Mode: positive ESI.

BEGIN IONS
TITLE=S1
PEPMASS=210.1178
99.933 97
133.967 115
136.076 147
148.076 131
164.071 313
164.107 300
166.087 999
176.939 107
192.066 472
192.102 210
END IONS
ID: Unknown. Elutes at 3.4 min.

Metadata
Acquired on: Q Exactive
Preparation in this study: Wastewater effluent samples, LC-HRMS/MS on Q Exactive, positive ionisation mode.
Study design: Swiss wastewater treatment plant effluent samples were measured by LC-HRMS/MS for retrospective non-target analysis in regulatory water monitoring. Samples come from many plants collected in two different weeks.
Material: wastewater effluent
Method: positive mode LC-MS/MS Q Exactive
Data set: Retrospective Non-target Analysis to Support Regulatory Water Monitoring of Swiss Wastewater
Tags: wastewater, wastewater effluent
MassIVE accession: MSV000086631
